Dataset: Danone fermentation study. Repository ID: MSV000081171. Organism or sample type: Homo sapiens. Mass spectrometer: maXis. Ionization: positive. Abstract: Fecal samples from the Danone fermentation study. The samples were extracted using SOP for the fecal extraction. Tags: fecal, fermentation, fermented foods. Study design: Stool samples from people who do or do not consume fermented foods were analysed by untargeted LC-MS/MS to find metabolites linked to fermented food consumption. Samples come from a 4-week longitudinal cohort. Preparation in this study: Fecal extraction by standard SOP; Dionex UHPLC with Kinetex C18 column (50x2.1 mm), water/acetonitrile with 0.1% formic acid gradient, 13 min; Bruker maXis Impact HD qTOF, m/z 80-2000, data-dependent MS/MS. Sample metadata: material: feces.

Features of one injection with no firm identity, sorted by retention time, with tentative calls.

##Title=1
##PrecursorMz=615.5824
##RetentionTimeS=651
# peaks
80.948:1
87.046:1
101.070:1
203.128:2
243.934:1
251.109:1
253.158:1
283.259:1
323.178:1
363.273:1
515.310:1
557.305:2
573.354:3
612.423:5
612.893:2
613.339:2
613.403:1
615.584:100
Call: Low-mass fragments fit 101.070 C4H9N2O+.

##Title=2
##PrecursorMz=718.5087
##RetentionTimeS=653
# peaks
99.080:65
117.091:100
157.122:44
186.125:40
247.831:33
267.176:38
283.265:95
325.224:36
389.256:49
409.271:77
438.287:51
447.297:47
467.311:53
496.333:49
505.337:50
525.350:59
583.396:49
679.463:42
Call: Low-mass fragments fit 157.122 C9H17O2+, 117.091 C6H13O2+, 99.080 C6H11O+.

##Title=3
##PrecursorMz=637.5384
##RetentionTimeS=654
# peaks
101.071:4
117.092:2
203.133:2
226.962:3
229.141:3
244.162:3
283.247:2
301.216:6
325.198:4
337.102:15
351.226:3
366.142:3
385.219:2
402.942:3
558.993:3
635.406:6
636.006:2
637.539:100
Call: Likely inorganic or metal-containing ion. A better scan would help confirm this.

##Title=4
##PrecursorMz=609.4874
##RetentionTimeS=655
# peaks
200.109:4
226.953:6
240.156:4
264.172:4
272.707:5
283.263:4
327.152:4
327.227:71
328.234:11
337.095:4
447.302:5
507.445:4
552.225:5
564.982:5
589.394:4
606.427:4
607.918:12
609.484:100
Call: Tentative composition C40H65O4+.

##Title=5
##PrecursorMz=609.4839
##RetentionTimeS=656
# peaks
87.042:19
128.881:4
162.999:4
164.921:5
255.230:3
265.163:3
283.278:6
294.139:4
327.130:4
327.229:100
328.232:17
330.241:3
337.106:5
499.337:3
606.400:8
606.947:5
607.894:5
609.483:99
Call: Tentative composition C40H65O4+. A better scan would help confirm this.

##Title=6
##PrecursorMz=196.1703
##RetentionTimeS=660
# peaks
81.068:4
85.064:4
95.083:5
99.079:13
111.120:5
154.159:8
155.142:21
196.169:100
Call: Mass differences fit C2H2O to 154.159. Fragment formulas: 155.142 C10H19O+, 154.159 C10H20N+, 99.079 C6H11O+, 85.064 C5H9O+. Tentative composition C12H22NO+.

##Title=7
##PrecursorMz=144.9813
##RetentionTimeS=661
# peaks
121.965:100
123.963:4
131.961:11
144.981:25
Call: Likely inorganic or metal-containing ion.

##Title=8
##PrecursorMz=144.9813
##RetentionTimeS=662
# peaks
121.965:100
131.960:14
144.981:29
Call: Likely inorganic or metal-containing ion.

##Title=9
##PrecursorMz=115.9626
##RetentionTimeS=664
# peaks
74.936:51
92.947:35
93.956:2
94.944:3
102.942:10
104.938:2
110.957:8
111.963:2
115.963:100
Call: Likely inorganic or metal-containing ion. A better scan would help confirm this.

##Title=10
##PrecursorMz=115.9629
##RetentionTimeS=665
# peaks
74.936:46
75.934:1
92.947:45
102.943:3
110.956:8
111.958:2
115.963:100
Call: Likely inorganic or metal-containing ion. A better scan would help confirm this.

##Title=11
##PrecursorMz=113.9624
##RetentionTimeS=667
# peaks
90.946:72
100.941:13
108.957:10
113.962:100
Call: Likely inorganic or metal-containing ion.

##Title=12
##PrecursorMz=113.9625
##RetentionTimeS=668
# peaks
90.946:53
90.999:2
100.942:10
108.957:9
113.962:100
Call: Likely inorganic or metal-containing ion.

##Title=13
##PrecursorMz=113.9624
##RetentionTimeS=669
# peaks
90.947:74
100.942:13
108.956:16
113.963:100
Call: Likely inorganic or metal-containing ion.

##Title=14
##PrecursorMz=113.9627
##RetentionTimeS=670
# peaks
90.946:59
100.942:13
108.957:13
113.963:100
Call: Likely inorganic or metal-containing ion.

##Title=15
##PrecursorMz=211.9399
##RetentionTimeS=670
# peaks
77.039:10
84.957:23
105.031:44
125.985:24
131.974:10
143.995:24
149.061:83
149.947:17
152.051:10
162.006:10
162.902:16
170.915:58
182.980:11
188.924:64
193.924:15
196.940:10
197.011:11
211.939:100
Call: Likely inorganic or metal-containing ion.
